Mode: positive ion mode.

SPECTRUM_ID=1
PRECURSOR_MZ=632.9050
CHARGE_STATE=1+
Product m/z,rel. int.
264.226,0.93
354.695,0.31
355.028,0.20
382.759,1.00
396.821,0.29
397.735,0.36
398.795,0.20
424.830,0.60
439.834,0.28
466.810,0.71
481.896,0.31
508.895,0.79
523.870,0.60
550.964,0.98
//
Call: Reads as inorganic or metal-containing ion. Retention time: 2987 s.

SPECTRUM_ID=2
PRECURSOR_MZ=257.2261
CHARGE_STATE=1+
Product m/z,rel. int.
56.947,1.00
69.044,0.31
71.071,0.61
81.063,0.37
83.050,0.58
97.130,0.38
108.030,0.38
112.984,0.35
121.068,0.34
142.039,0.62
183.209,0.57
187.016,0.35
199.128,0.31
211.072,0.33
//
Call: Unknown. Retention time: 2987 s.

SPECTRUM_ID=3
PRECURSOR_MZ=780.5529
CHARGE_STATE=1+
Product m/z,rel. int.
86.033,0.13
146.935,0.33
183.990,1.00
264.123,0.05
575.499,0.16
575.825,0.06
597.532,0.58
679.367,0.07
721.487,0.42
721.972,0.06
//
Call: Tentative composition C44H79NO8P+. Retention time: 2988 s.

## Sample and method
Organism: Homo sapiens
Mass spectrometer: Orbitrap Eclipse
Study design: Lipidomics of NIST SRM 1950 reference plasma was used to test a capillary LC/nanoelectrospray method on an Orbitrap Tribrid instrument. MS/MS acquisition in the Orbitrap analyzer was compared with acquisition in the quadrupole linear ion trap (QLT), each in triplicate.
Material: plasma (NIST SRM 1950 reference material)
Method: MS/MS in quadrupole linear ion trap
Title: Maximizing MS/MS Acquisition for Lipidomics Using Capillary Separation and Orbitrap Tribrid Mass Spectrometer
